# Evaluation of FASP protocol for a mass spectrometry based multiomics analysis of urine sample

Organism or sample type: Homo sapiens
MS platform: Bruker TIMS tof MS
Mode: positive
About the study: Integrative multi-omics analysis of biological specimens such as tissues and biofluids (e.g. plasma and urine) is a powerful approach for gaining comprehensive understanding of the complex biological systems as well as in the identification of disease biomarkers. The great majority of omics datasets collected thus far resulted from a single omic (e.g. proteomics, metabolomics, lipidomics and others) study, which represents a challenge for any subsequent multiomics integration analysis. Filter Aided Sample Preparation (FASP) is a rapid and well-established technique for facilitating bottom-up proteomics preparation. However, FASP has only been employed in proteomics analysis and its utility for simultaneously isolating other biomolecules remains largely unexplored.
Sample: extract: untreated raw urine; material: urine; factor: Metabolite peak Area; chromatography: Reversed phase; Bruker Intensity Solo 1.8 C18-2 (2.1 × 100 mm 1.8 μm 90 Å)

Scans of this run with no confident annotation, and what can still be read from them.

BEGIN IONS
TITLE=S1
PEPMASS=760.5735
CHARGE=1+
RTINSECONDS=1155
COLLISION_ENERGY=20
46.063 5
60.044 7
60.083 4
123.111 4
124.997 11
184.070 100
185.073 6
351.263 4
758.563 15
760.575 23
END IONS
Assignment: Likely formula C42H82NO8P ([M+H]+, ion C42H83NO8P+). (p = 0.92).
Peak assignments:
m/z 760.575 C42H83NO8P+ (precursor)
m/z 184.070 C5H15NO4P+
m/z 60.044 C2H6NO+
m/z 46.063 C2H8N+

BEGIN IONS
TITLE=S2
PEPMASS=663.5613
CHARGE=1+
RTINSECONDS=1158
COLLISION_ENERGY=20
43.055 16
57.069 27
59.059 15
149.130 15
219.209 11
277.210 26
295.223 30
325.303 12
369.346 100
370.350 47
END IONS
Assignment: Likely the lipid CE 18:3;O (C45H74O3, [M+H]+). Another ion of the same compound would help confirm this. (p = 0.76).
Peak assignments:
m/z 369.346 C27H45+
m/z 295.223 C18H31O3+
m/z 219.209 C16H27+
m/z 149.130 C11H17+
m/z 57.069 C4H9+
m/z 43.055 C3H7+

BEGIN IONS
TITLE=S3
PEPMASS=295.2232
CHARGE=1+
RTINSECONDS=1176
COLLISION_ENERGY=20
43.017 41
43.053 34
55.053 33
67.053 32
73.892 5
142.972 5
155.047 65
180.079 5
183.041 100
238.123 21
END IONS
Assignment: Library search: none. Formula: undetermined. Fragments with one fitting formula: 55.053 C4H7+, 43.053 C3H7+, 43.017 C2H3O+.
